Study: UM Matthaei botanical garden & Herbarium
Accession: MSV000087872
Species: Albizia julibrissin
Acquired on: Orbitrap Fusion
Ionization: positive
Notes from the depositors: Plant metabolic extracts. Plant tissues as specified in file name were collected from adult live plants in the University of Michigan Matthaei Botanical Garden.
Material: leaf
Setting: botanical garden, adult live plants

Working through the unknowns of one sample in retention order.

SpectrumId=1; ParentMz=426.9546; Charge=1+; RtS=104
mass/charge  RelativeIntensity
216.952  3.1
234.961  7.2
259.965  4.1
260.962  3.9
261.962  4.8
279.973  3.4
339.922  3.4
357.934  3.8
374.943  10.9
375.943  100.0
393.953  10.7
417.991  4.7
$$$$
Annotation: Likely inorganic or metal-containing ion.

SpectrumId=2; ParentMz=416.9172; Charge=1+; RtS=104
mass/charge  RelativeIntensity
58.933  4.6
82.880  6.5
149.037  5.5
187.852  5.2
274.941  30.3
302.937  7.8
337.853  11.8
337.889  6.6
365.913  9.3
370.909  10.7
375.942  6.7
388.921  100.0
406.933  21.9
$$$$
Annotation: Likely inorganic or metal-containing ion.

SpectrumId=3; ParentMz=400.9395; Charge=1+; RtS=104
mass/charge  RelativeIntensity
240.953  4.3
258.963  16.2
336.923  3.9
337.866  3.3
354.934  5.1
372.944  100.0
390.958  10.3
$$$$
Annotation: Likely inorganic or metal-containing ion.

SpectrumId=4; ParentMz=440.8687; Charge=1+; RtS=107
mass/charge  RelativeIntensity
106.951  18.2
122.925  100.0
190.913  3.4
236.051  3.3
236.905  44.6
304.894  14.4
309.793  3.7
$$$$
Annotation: Likely inorganic or metal-containing ion.

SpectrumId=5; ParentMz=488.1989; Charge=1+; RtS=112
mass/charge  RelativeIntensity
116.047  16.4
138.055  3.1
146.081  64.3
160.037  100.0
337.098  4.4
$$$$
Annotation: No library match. No formula scored well. Low-mass fragments fit 146.081 C6H12NO3+.

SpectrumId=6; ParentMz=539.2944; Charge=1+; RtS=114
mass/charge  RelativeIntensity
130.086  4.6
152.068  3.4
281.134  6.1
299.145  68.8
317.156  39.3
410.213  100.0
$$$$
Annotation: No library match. Formula candidates: C31H43N2O4S+ (94% of fragment height).

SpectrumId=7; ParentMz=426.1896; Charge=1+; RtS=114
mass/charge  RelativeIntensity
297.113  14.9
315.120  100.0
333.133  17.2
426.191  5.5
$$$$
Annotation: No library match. Formula candidates: C17H33NO9P+ (100% of fragment height); C22H29NNaO6+ (100% of fragment height).

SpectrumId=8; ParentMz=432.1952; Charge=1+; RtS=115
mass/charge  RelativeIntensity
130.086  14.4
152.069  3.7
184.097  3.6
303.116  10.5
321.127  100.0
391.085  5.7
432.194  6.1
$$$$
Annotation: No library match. Formula candidates: C22H30N3O4S+ (80% of fragment height). If right, neutral C22H29N3O4S, [M+H]+. If C22H30N3O4S+: fragment formulas: 321.127 C16H21N2O3S+, 303.116 C16H19N2O2S+, 130.086 C6H12NO2+.

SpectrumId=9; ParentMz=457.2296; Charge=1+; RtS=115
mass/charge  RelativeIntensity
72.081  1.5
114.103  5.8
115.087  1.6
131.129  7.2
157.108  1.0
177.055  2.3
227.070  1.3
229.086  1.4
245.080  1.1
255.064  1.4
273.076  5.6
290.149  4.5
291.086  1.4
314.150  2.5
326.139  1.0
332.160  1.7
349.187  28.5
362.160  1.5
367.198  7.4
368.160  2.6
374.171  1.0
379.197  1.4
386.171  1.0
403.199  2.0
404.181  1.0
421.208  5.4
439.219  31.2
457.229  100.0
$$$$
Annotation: Tentative composition C20H33N4O8+. This ion alone may not settle the call.
Peak assignments: 72.081 C4H10N+; 114.103 C5H12N3+; 115.087 C5H11N2O+; 131.129 C5H15N4+; 177.055 C10H9O3+; 229.086 C14H13O3+; 290.149 C15H20N3O3+; 314.150 C17H20N3O3+; 332.160 C17H22N3O4+; 362.160 C19H24NO6+; 367.198 C17H27N4O5+; 368.160 C20H22N3O4+; 379.197 C18H27N4O5+; 403.199 C20H27N4O5+; 421.208 C20H29N4O6+; 439.219 C20H31N4O7+; 457.229 C20H33N4O8+ (precursor)

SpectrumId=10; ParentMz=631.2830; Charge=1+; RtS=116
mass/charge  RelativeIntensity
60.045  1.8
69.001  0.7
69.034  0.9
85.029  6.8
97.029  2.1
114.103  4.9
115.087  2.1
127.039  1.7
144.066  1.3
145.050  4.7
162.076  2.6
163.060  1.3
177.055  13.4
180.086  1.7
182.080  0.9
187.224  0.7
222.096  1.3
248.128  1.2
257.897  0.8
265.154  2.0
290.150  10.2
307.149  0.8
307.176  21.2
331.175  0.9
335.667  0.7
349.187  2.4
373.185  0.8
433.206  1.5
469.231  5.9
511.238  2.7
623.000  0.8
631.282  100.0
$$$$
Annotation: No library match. Formula candidates: C27H43N4O13+ (100% of fragment height). Mass differences fit C6H10O5 to 469.231, C12H20O10 to 307.176. Low-mass fragments fit 144.066 C6H10NO3+, 127.039 C6H7O3+, 115.087 C5H11N2O+, 114.103 C5H12N3+, 97.029 C5H5O2+, 85.029 C4H5O2+, 60.045 C2H6NO+.

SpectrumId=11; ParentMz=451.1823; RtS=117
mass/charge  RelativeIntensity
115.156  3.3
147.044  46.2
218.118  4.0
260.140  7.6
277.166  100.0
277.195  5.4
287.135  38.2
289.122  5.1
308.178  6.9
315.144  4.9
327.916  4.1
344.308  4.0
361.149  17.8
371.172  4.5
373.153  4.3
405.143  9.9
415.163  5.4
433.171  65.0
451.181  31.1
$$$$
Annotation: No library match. Formula candidates: C20H27N4O8+ (87% of fragment height). If right, neutral C20H26N4O8, [M+H]+. If C20H27N4O8+: peaks explained: 433.171 C20H25N4O7+, 415.163 C20H23N4O6+, 405.143 C18H21N4O7+, 315.144 C15H23O7+, 308.178 C19H22N3O+, 287.135 C11H19N4O5+, 260.140 C14H18N3O2+, 147.044 C9H7O2+. Mass differences fit H2O to 433.171.

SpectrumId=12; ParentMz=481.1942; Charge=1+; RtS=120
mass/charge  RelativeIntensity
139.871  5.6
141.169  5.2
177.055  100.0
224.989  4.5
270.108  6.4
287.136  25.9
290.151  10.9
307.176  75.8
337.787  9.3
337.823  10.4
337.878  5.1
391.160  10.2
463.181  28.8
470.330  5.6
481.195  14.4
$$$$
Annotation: Ion C21H29N4O9+, likely [M+H]+ of C21H28N4O9; structure open.
Peak assignments: 177.055 C10H9O3+; 270.108 C11H16N3O5+; 287.136 C11H19N4O5+; 290.151 C15H20N3O3+; 391.160 C18H23N4O6+; 463.181 C21H27N4O8+; 481.195 C21H29N4O9+ (precursor)

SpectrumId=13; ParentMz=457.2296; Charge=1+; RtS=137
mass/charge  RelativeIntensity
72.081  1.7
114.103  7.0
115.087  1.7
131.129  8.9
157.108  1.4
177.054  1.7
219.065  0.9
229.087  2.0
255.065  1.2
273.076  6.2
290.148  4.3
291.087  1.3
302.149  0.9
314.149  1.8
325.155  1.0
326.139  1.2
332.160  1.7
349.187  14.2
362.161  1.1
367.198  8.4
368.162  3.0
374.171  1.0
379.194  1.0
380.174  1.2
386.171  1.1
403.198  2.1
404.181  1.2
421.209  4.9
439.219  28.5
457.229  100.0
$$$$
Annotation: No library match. Formula candidates: C20H33N4O8+ (91% of fragment height). If right, neutral C20H32N4O8, [M+H]+. If C20H33N4O8+: fragment formulas: 439.219 C20H31N4O7+, 421.209 C20H29N4O6+, 404.181 C20H26N3O6+, 403.198 C20H27N4O5+, 368.162 C20H22N3O4+, 367.198 C17H27N4O5+, 332.160 C17H22N3O4+, 326.139 C19H20NO4+, 314.149 C17H20N3O3+, 229.087 C14H13O3+, 177.054 C10H9O3+, 157.108 C6H13N4O+, 131.129 C5H15N4+, 115.087 C5H11N2O+, 114.103 C5H12N3+, 72.081 C4H10N+. Mass differences fit H2O to 439.219, 2 H2O to 421.209.

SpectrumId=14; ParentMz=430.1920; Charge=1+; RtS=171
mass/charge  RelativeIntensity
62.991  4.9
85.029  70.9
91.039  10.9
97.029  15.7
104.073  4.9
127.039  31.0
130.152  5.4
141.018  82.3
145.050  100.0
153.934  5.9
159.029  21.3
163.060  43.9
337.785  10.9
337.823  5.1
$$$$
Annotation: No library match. No formula scored well. Low-mass fragments fit 97.029 C5H5O2+, 91.039 C3H7O3+, 85.029 C4H5O2+.

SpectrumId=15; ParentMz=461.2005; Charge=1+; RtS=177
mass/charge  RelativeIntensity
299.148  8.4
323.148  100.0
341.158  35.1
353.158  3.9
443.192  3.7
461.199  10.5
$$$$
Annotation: Ion C20H30N4NaO7+, likely [M+Na]+ of C20H30N4O7; structure open. This ion alone may not settle the call.

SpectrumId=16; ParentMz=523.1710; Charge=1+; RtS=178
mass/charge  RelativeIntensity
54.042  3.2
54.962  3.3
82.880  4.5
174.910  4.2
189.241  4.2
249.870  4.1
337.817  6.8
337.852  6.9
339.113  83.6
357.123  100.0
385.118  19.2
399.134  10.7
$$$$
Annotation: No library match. Formula candidates: C27H27N2O9+ (61% of fragment height).
